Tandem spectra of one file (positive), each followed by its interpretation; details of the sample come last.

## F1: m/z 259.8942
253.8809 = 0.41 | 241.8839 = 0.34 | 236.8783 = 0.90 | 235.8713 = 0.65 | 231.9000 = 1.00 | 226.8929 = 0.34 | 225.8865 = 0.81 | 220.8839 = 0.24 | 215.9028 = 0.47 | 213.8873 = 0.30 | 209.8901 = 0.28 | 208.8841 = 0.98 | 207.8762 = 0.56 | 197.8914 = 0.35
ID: Reads as inorganic or metal-containing ion. Estimated probability 0.80. Retention time: 11.9 min.

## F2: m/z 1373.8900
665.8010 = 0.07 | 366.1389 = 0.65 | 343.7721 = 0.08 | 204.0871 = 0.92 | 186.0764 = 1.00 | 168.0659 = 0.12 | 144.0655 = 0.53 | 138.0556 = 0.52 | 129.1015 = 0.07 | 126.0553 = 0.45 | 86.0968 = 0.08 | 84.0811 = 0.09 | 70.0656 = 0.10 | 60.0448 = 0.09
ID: By mass alone: 168.0659 C8H10NO3+, 144.0655 C6H10NO3+, 138.0556 C7H8NO2+, 126.0553 C6H8NO2+, 86.0968 C5H12N+, 84.0811 C5H10N+, 70.0656 C4H8N+, 60.0448 C2H6NO+. Formula: undetermined. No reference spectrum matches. Retention time: 11.9 min.

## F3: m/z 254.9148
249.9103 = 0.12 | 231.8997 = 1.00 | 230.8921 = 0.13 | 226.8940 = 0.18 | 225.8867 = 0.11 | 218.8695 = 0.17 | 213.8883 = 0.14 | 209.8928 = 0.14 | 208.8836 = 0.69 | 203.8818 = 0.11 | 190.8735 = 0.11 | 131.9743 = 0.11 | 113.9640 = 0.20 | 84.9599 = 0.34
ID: Reads as inorganic or metal-containing ion. Estimated probability 0.80. Retention time: 11.9 min.

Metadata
Species: Mus musculus
MS platform: Q Exactive
Extract: methanol-water (1:1)
Method: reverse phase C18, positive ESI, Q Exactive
Study: ABX 3D Mouse Plates 1-16
